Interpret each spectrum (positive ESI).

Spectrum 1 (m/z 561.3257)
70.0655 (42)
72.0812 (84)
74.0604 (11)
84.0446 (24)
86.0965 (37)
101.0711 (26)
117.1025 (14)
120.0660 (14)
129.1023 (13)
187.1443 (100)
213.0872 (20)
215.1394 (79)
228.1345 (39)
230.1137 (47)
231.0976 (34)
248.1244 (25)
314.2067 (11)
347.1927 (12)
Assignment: C24H45N6O9+; most likely C24H44N6O9 as [M+H]+. No structure assigned. Retention 2.1 min.
Fragment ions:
- 70.0655 C4H8N+
- 72.0812 C4H10N+
- 74.0604 C3H8NO+
- 84.0446 C4H6NO+
- 86.0965 C5H12N+
- 101.0711 C4H9N2O+
- 117.1025 C5H13N2O+
- 120.0660 C4H10NO3+
- 129.1023 C6H13N2O+
- 187.1443 C9H19N2O2+
- 213.0872 C9H13N2O4+
- 215.1394 C10H19N2O3+
- 228.1345 C10H18N3O3+
- 230.1137 C9H16N3O4+
- 231.0976 C9H15N2O5+
- 248.1244 C9H18N3O5+
- 314.2067 C15H28N3O4+
- 347.1927 C14H27N4O6+

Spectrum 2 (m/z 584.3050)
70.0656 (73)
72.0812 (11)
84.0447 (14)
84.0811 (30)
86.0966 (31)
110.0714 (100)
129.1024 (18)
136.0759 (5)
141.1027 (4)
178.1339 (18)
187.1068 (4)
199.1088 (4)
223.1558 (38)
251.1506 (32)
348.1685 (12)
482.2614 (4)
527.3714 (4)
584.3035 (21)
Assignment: Ion formula probably C25H42N7O9+. Retention 2.1 min.
Fragment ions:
- 70.0656 C4H8N+
- 72.0812 C4H10N+
- 84.0447 C4H6NO+
- 84.0811 C5H10N+
- 86.0966 C5H12N+
- 110.0714 C5H8N3+
- 129.1024 C6H13N2O+
- 136.0759 C8H10NO+
- 178.1339 C10H16N3+
- 199.1088 C9H15N2O3+
- 223.1558 C11H19N4O+
- 251.1506 C12H19N4O2+
- 584.3035 precursor

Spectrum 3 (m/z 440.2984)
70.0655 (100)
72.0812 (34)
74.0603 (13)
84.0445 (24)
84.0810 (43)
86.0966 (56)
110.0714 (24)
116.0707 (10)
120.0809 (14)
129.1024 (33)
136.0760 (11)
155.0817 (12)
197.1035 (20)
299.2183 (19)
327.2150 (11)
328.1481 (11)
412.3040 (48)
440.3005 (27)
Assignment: Ion formula probably C20H38N7O4+. This ion alone may not settle the call. Retention 2.1 min.
Fragment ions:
- 70.0655 C4H8N+
- 72.0812 C4H10N+
- 74.0603 C3H8NO+
- 84.0445 C4H6NO+
- 84.0810 C5H10N+
- 86.0966 C5H12N+
- 110.0714 C5H8N3+
- 116.0707 C5H10NO2+
- 120.0809 C8H10N+
- 129.1024 C6H13N2O+
- 136.0760 C8H10NO+
- 155.0817 C7H11N2O2+
- 197.1035 C8H13N4O2+
- 299.2183 C13H27N6O2+
- 327.2150 C14H27N6O3+
- 412.3040 C19H38N7O3+
- 440.3005 precursor

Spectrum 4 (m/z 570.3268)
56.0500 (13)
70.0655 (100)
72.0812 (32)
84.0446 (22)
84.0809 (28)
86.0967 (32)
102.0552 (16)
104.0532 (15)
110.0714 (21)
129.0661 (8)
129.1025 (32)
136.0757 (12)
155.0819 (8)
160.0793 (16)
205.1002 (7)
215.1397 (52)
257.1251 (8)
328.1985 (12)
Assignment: Ion formula probably C25H44N7O8+. Retention 2.1 min.
Fragment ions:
- 56.0500 C3H6N+
- 70.0655 C4H8N+
- 72.0812 C4H10N+
- 84.0446 C4H6NO+
- 84.0809 C5H10N+
- 86.0967 C5H12N+
- 102.0552 C4H8NO2+
- 110.0714 C5H8N3+
- 129.0661 C5H9N2O2+
- 129.1025 C6H13N2O+
- 136.0757 C8H10NO+
- 155.0819 C7H11N2O2+
- 215.1397 C10H19N2O3+
- 257.1251 C10H17N4O4+
- 328.1985 C14H26N5O4+

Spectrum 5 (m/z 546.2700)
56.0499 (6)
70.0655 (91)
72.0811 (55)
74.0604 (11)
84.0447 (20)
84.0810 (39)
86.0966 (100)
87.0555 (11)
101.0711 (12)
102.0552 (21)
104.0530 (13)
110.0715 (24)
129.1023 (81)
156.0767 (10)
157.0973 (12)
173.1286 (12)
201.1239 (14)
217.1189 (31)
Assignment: Low-mass fragments fit 173.1286 C8H17N2O2+, 157.0973 C7H13N2O2+, 156.0767 C6H10N3O2+, 129.1023 C6H13N2O+, 110.0715 C5H8N3+, 102.0552 C4H8NO2+, 101.0711 C4H9N2O+, 87.0555 C3H7N2O+, 86.0966 C5H12N+, 84.0810 C5H10N+, 84.0447 C4H6NO+, 74.0604 C3H8NO+, 72.0811 C4H10N+, 70.0655 C4H8N+, 56.0499 C3H6N+. Retention 2.2 min.

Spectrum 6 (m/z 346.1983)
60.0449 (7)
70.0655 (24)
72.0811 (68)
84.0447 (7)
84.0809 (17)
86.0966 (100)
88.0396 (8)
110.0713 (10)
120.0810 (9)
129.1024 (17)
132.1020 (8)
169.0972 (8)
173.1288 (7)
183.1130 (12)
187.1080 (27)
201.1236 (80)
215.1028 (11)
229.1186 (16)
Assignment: Tentatively Leu-Asp-Val, CC(C)CC(N)C(=O)NC(CC(=O)O)C(=O)NC(C(=O)O)C(C)C or a related isomer (C15H27N3O6, [M+H]+). Retention 2.2 min.
Fragment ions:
- 60.0449 C2H6NO+
- 70.0655 C4H8N+
- 72.0811 C4H10N+
- 84.0447 C4H6NO+
- 84.0809 C5H10N+
- 86.0966 C5H12N+
- 88.0396 C3H6NO2+
- 110.0713 C5H8N3+
- 120.0810 C8H10N+
- 129.1024 C6H13N2O+
- 132.1020 C6H14NO2+
- 169.0972 C8H13N2O2+
- 173.1288 C8H17N2O2+
- 183.1130 C9H15N2O2+
- 187.1080 C8H15N2O3+
- 201.1236 C9H17N2O3+
- 215.1028 C9H15N2O4+
- 229.1186 C10H17N2O4+

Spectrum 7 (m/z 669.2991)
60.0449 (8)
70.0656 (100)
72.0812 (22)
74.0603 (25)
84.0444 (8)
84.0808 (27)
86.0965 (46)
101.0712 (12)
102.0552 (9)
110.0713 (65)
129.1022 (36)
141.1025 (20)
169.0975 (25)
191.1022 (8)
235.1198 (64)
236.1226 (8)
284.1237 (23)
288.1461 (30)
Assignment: Ion formula probably C31H41N8O9+. Retention 2.2 min.
Fragment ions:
- 60.0449 C2H6NO+
- 70.0656 C4H8N+
- 72.0812 C4H10N+
- 74.0603 C3H8NO+
- 84.0444 C4H6NO+
- 84.0808 C5H10N+
- 86.0965 C5H12N+
- 101.0712 C4H9N2O+
- 102.0552 C4H8NO2+
- 110.0713 C5H8N3+
- 129.1022 C6H13N2O+
- 141.1025 C7H13N2O+
- 169.0975 C8H13N2O2+
- 191.1022 C7H15N2O4+
- 235.1198 C11H15N4O2+
- 284.1237 C12H18N3O5+
- 288.1461 C14H18N5O2+

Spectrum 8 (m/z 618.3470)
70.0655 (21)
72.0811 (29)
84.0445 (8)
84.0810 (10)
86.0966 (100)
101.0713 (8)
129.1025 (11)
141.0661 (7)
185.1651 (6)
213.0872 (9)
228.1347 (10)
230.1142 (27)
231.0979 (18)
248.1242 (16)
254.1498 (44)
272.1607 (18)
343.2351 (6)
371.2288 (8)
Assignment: Ion formula probably C26H48N7O10+. Retention 2.2 min.
Fragment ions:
- 70.0655 C4H8N+
- 72.0811 C4H10N+
- 84.0445 C4H6NO+
- 84.0810 C5H10N+
- 86.0966 C5H12N+
- 101.0713 C4H9N2O+
- 129.1025 C6H13N2O+
- 141.0661 C6H9N2O2+
- 185.1651 C10H21N2O+
- 213.0872 C9H13N2O4+
- 228.1347 C10H18N3O3+
- 231.0979 C9H15N2O5+
- 248.1242 C9H18N3O5+
- 254.1498 C12H20N3O3+
- 272.1607 C12H22N3O4+
- 343.2351 C16H31N4O4+
Candidates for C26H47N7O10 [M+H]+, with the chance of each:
- CC(C)CC(NC(=O)C(NC(=O)CN)C(C)O)C(=O)NC(C(=O)NC(CCC(N)=O)C(=O)NC(C(=O)O)C(C)O)C(C)C (in silico) 0.12
- none of these 0.88

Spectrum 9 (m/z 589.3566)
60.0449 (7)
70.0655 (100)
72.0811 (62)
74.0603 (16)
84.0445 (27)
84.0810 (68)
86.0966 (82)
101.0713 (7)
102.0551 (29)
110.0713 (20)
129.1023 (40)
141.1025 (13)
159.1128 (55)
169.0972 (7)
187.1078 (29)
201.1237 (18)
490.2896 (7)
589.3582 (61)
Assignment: Low-mass fragments fit 169.0972 C8H13N2O2+, 159.1128 C7H15N2O2+, 141.1025 C7H13N2O+, 129.1023 C6H13N2O+, 110.0713 C5H8N3+, 102.0551 C4H8NO2+, 101.0713 C4H9N2O+, 86.0966 C5H12N+, 84.0810 C5H10N+, 84.0445 C4H6NO+, 74.0603 C3H8NO+, 72.0811 C4H10N+, 70.0655 C4H8N+, 60.0449 C2H6NO+. Retention 2.3 min.

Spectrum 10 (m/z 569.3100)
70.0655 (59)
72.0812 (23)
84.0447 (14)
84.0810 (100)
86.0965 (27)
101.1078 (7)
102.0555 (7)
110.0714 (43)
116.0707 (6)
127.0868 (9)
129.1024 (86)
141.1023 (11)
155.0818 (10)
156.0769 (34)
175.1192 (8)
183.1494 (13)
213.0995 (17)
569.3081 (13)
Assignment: Low-mass fragments fit 156.0769 C6H10N3O2+, 155.0818 C7H11N2O2+, 141.1023 C7H13N2O+, 129.1024 C6H13N2O+, 127.0868 C6H11N2O+, 116.0707 C5H10NO2+, 110.0714 C5H8N3+, 102.0555 C4H8NO2+, 101.1078 C5H13N2+, 86.0965 C5H12N+, 84.0810 C5H10N+, 84.0447 C4H6NO+, 72.0812 C4H10N+, 70.0655 C4H8N+. Retention 2.3 min.

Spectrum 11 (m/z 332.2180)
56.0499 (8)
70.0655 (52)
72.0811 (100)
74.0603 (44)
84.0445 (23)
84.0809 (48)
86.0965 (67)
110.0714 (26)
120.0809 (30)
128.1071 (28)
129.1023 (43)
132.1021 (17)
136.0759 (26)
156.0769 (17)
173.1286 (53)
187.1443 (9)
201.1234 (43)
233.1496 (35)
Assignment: C15H30N3O5+; most likely C15H29N3O5 as [M+H]+. No structure assigned. Retention 2.3 min.
Fragment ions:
- 56.0499 C3H6N+
- 70.0655 C4H8N+
- 72.0811 C4H10N+
- 74.0603 C3H8NO+
- 84.0445 C4H6NO+
- 84.0809 C5H10N+
- 86.0965 C5H12N+
- 110.0714 C5H8N3+
- 120.0809 C8H10N+
- 128.1071 C7H14NO+
- 129.1023 C6H13N2O+
- 132.1021 C6H14NO2+
- 136.0759 C8H10NO+
- 156.0769 C6H10N3O2+
- 173.1286 C8H17N2O2+
- 187.1443 C9H19N2O2+
- 201.1234 C9H17N2O3+
- 233.1496 C10H21N2O4+
Candidates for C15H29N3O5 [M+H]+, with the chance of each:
- Thr-Val-Leu, CC(C)CC(NC(=O)C(NC(=O)C(N)C(C)O)C(C)C)C(=O)O 0.20
- Thr-Val-Ile, CCC(C)C(NC(=O)C(NC(=O)C(N)C(C)O)C(C)C)C(=O)O 0.14
- none of these 0.66

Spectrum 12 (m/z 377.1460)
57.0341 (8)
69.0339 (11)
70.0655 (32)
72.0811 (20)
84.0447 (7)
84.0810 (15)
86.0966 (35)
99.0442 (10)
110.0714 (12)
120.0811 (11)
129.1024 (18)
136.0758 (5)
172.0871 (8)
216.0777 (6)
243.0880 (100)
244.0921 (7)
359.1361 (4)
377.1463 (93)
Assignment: Likely Riboflavin, Cc1cc2nc3c(=O)[nH]c(=O)nc-3n(CC(O)C(O)C(O)CO)c2cc1C (C17H20N4O6, [M+H]+). Likely class: Pteridines and derivatives. Retention 2.4 min.
Fragment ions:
- 57.0341 C3H5O+
- 69.0339 C4H5O+
- 70.0655 C4H8N+
- 72.0811 C4H10N+
- 84.0447 C4H6NO+
- 84.0810 C5H10N+
- 86.0966 C5H12N+
- 99.0442 C5H7O2+
- 110.0714 C5H8N3+
- 120.0811 C8H10N+
- 129.1024 C6H13N2O+
- 136.0758 C8H10NO+
- 172.0871 C10H10N3+
- 216.0777 C11H10N3O2+
- 243.0880 C12H11N4O2+
- 359.1361 C17H19N4O5+
- 377.1463 precursor
Candidates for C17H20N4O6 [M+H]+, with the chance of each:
- Riboflavin, Cc1cc2nc3c(=O)[nH]c(=O)nc-3n(CC(O)C(O)C(O)CO)c2cc1C 0.88
- none of these 0.12

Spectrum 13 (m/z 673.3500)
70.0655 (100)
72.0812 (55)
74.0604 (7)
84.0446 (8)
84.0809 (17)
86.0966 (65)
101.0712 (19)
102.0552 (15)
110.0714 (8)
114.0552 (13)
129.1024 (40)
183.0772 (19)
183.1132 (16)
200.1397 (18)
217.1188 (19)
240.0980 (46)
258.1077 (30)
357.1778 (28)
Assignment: Ion formula probably C28H49N8O11+. Retention 2.5 min.
Fragment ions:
- 70.0655 C4H8N+
- 72.0812 C4H10N+
- 74.0604 C3H8NO+
- 84.0446 C4H6NO+
- 84.0809 C5H10N+
- 86.0966 C5H12N+
- 101.0712 C4H9N2O+
- 102.0552 C4H8NO2+
- 110.0714 C5H8N3+
- 114.0552 C5H8NO2+
- 129.1024 C6H13N2O+
- 183.0772 C8H11N2O3+
- 183.1132 C9H15N2O2+
- 200.1397 C9H18N3O2+
- 240.0980 C10H14N3O4+

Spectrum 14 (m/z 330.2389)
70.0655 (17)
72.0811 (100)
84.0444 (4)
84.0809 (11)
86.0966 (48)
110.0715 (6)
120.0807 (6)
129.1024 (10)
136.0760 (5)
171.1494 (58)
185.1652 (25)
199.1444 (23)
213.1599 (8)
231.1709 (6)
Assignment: Tentatively Val-Val-Ile, CCC(C)C(NC(=O)C(NC(=O)C(N)C(C)C)C(C)C)C(=O)O or a related isomer (C16H31N3O4, [M+H]+). Likely class: Polypeptides. Retention 2.5 min.
Fragment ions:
- 70.0655 C4H8N+
- 72.0811 C4H10N+
- 84.0444 C4H6NO+
- 84.0809 C5H10N+
- 86.0966 C5H12N+
- 110.0715 C5H8N3+
- 120.0807 C8H10N+
- 129.1024 C6H13N2O+
- 136.0760 C8H10NO+
- 171.1494 C9H19N2O+
- 185.1652 C10H21N2O+
- 199.1444 C10H19N2O2+
- 213.1599 C11H21N2O2+
- 231.1709 C11H23N2O3+
Candidates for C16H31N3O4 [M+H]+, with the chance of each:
- Val-Val-Ile, CCC(C)C(NC(=O)C(NC(=O)C(N)C(C)C)C(C)C)C(=O)O 0.21
- Val-Ile-Val, CCC(C)C(NC(=O)C(N)C(C)C)C(=O)NC(C(=O)O)C(C)C 0.13
- none of these 0.66

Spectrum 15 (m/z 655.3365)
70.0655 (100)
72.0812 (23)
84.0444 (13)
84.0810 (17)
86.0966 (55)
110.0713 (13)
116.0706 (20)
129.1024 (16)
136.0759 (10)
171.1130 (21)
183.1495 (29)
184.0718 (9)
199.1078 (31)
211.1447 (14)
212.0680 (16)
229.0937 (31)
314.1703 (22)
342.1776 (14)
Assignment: C28H47N8O10+; most likely C28H46N8O10 as [M+H]+. No structure assigned. Likely class: Polypeptides. Retention 2.5 min.
Fragment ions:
- 70.0655 C4H8N+
- 72.0812 C4H10N+
- 84.0444 C4H6NO+
- 84.0810 C5H10N+
- 86.0966 C5H12N+
- 110.0713 C5H8N3+
- 116.0706 C5H10NO2+
- 129.1024 C6H13N2O+
- 136.0759 C8H10NO+
- 171.1130 C8H15N2O2+
- 183.1495 C10H19N2O+
- 184.0718 C7H10N3O3+
- 199.1078 C9H15N2O3+
- 211.1447 C11H19N2O2+
- 212.0680 C9H6N7+
- 314.1703 C14H24N3O5+

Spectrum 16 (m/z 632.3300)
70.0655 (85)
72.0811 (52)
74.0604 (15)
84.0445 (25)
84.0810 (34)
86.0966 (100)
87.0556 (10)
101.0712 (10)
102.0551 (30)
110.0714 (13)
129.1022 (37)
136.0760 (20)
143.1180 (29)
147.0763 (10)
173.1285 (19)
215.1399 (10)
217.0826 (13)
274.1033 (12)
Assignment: Low-mass fragments fit 173.1285 C8H17N2O2+, 147.0763 C5H11N2O3+, 143.1180 C7H15N2O+, 136.0760 C8H10NO+, 129.1022 C6H13N2O+, 110.0714 C5H8N3+, 102.0551 C4H8NO2+, 101.0712 C4H9N2O+, 87.0556 C3H7N2O+, 86.0966 C5H12N+, 84.0810 C5H10N+, 84.0445 C4H6NO+, 74.0604 C3H8NO+, 72.0811 C4H10N+, 70.0655 C4H8N+. Retention 2.5 min.

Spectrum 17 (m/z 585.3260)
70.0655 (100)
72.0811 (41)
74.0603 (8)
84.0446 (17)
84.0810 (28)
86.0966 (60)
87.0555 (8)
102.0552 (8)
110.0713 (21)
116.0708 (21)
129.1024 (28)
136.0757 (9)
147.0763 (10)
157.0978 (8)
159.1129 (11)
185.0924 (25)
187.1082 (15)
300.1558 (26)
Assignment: Ion formula probably C26H45N6O9+. A better scan would help confirm this. Retention 2.5 min.
Fragment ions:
- 70.0655 C4H8N+
- 72.0811 C4H10N+
- 74.0603 C3H8NO+
- 84.0446 C4H6NO+
- 84.0810 C5H10N+
- 86.0966 C5H12N+
- 87.0555 C3H7N2O+
- 102.0552 C4H8NO2+
- 110.0713 C5H8N3+
- 116.0708 C5H10NO2+
- 129.1024 C6H13N2O+
- 136.0757 C8H10NO+
- 147.0763 C5H11N2O3+
- 157.0978 C7H13N2O2+
- 159.1129 C7H15N2O2+
- 185.0924 C8H13N2O3+
- 187.1082 C8H15N2O3+
- 300.1558 C13H22N3O5+

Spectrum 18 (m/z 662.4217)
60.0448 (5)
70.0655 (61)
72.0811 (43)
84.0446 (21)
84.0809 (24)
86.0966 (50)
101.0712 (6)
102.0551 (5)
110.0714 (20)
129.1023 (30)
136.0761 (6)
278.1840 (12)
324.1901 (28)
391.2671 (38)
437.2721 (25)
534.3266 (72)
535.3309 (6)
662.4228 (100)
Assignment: Ion formula probably C31H57N7NaO7+. Retention 2.5 min.
Fragment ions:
- 60.0448 C2H6NO+
- 70.0655 C4H8N+
- 72.0811 C4H10N+
- 84.0446 C4H6NO+
- 84.0809 C5H10N+
- 86.0966 C5H12N+
- 101.0712 C4H9N2O+
- 102.0551 C4H8NO2+
- 110.0714 C5H8N3+
- 129.1023 C6H13N2O+
- 136.0761 C8H10NO+
- 278.1840 C13H25N3NaO2+
- 534.3266 C25H45N5NaO6+
- 662.4228 precursor

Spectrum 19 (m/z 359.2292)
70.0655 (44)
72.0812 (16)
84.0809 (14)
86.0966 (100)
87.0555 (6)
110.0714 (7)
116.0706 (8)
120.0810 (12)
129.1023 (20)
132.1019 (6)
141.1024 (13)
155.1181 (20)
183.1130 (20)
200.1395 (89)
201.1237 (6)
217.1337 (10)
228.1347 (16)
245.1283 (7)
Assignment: Tentatively Asn-Leu-Ile, CCC(C)C(NC(=O)C(CC(C)C)NC(=O)C(N)CC(N)=O)C(=O)O or a related isomer (C16H30N4O5, [M+H]+). Likely class: Polypeptides. Retention 2.6 min.
Fragment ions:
- 70.0655 C4H8N+
- 72.0812 C4H10N+
- 84.0809 C5H10N+
- 86.0966 C5H12N+
- 87.0555 C3H7N2O+
- 110.0714 C5H8N3+
- 116.0706 C5H10NO2+
- 120.0810 C8H10N+
- 129.1023 C6H13N2O+
- 132.1019 C6H14NO2+
- 141.1024 C7H13N2O+
- 155.1181 C8H15N2O+
- 183.1130 C9H15N2O2+
- 200.1395 C9H18N3O2+
- 201.1237 C9H17N2O3+
- 217.1337 C13H17N2O+
- 228.1347 C10H18N3O3+
- 245.1283 C14H17N2O2+

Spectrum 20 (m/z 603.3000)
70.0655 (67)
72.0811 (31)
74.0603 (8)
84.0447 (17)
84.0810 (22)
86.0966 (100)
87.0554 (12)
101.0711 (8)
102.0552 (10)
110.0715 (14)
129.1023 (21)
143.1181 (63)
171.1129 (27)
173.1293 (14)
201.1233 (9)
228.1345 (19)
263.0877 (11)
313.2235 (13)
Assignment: Ion formula probably C25H43N6O11+. Retention 2.6 min.
Fragment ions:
- 70.0655 C4H8N+
- 72.0811 C4H10N+
- 74.0603 C3H8NO+
- 84.0447 C4H6NO+
- 84.0810 C5H10N+
- 86.0966 C5H12N+
- 87.0554 C3H7N2O+
- 101.0711 C4H9N2O+
- 102.0552 C4H8NO2+
- 110.0715 C5H8N3+
- 129.1023 C6H13N2O+
- 143.1181 C7H15N2O+
- 171.1129 C8H15N2O2+
- 173.1293 C8H17N2O2+
- 201.1233 C9H17N2O3+
- 228.1345 C10H18N3O3+
- 263.0877 C9H15N2O7+
- 313.2235 C15H29N4O3+

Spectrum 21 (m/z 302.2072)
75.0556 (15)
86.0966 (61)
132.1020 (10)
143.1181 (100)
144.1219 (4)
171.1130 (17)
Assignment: Tentatively Gly-Leu-Ile, CCC(C)C(NC(=O)C(CC(C)C)NC(=O)CN)C(=O)O or a related isomer (C14H27N3O4, [M+H]+). Retention 2.6 min.
Fragment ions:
- 75.0556 C2H7N2O+
- 86.0966 C5H12N+
- 132.1020 C6H14NO2+
- 143.1181 C7H15N2O+
- 171.1130 C8H15N2O2+
Candidates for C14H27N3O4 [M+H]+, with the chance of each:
- Gly-Ile-Ile, CCC(C)C(NC(=O)C(NC(=O)CN)C(C)CC)C(=O)O 0.17
- Gly-Leu-Ile, CCC(C)C(NC(=O)C(CC(C)C)NC(=O)CN)C(=O)O 0.05
- Gly-Ile-Leu, CCC(C)C(NC(=O)CN)C(=O)NC(CC(C)C)C(=O)O 0.04
- none of these 0.74

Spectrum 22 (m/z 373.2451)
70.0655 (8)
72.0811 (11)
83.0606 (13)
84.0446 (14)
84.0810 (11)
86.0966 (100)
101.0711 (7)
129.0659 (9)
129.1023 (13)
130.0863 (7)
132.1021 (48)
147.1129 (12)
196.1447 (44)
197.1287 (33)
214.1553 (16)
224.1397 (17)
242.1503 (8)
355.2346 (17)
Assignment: Tentatively Gln-Leu-Ile, CCC(C)C(NC(=O)C(CC(C)C)NC(=O)C(N)CCC(N)=O)C(=O)O or a related isomer (C17H32N4O5, [M+H]+). Retention 2.6 min.
Fragment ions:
- 70.0655 C4H8N+
- 72.0811 C4H10N+
- 83.0606 C4H7N2+
- 84.0446 C4H6NO+
- 84.0810 C5H10N+
- 86.0966 C5H12N+
- 101.0711 C4H9N2O+
- 129.0659 C5H9N2O2+
- 129.1023 C6H13N2O+
- 130.0863 C6H12NO2+
- 132.1021 C6H14NO2+
- 147.1129 C6H15N2O2+
- 196.1447 C10H18N3O+
- 197.1287 C10H17N2O2+
- 214.1553 C10H20N3O2+
- 224.1397 C11H18N3O2+
- 242.1503 C11H20N3O3+
- 355.2346 C17H31N4O4+
Candidates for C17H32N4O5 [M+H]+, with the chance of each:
- Gln-Ile-Leu, CCC(C)C(NC(=O)C(N)CCC(N)=O)C(=O)NC(CC(C)C)C(=O)O 0.08
- Gln-Leu-Ile, CCC(C)C(NC(=O)C(CC(C)C)NC(=O)C(N)CCC(N)=O)C(=O)O 0.05
- Gln-Leu-Leu, CC(C)CC(NC(=O)C(CC(C)C)NC(=O)C(N)CCC(N)=O)C(=O)O 0.05
- none of these 0.82

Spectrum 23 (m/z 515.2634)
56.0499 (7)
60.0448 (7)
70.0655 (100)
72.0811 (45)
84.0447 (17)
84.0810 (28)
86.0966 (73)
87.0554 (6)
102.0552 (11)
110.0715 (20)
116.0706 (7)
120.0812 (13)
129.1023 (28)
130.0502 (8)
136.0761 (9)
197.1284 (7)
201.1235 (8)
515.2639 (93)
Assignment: C28H36N4NaO4+; most likely C28H36N4O4 as [M+Na]+. No structure assigned. This ion alone may not settle the call. Retention 2.6 min.
Fragment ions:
- 56.0499 C3H6N+
- 60.0448 C2H6NO+
- 70.0655 C4H8N+
- 72.0811 C4H10N+
- 84.0447 C4H6NO+
- 84.0810 C5H10N+
- 86.0966 C5H12N+
- 87.0554 C3H7N2O+
- 102.0552 C4H8NO2+
- 110.0715 C5H8N3+
- 116.0706 C5H10NO2+
- 120.0812 C8H10N+
- 129.1023 C6H13N2O+
- 130.0502 C5H8NO3+
- 136.0761 C8H10NO+
- 197.1284 C10H17N2O2+
- 201.1235 C9H17N2O3+
- 515.2639 precursor

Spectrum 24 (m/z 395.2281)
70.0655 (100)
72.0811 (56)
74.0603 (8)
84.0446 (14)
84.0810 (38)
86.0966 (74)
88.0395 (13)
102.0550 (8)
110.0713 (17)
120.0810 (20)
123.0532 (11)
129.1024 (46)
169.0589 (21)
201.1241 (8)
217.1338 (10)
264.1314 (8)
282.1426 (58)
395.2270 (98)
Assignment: Ion formula probably C17H32N4NaO5+. Retention 2.6 min.
Fragment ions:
- 70.0655 C4H8N+
- 72.0811 C4H10N+
- 74.0603 C3H8NO+
- 84.0446 C4H6NO+
- 84.0810 C5H10N+
- 86.0966 C5H12N+
- 88.0395 C3H6NO2+
- 102.0550 C4H8NO2+
- 110.0713 C5H8N3+
- 120.0810 C8H10N+
- 123.0532 C4H8N2NaO+
- 129.1024 C6H13N2O+
- 169.0589 C5H10N2NaO3+
- 201.1241 C9H17N2O3+
- 217.1338 C13H17N2O+
- 264.1314 C11H19N3NaO3+
- 282.1426 C11H21N3NaO4+
- 395.2270 precursor

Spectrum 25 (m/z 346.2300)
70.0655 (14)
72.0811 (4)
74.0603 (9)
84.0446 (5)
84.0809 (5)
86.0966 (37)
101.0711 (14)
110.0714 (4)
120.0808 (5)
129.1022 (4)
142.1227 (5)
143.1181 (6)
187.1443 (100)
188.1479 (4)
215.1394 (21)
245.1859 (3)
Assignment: Low-mass fragments fit 143.1181 C7H15N2O+, 101.0711 C4H9N2O+, 86.0966 C5H12N+, 74.0603 C3H8NO+, 70.0655 C4H8N+. Retention 2.7 min.

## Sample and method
Source: Mus musculus
Instrument: Q Exactive
Study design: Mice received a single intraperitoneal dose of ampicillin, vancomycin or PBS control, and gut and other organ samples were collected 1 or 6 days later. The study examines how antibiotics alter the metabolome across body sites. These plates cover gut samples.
Extract: methanol-water (1:1)
Method: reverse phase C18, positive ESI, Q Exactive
Material: duodenum
Title: ABX 3D Mouse Plates 1-16
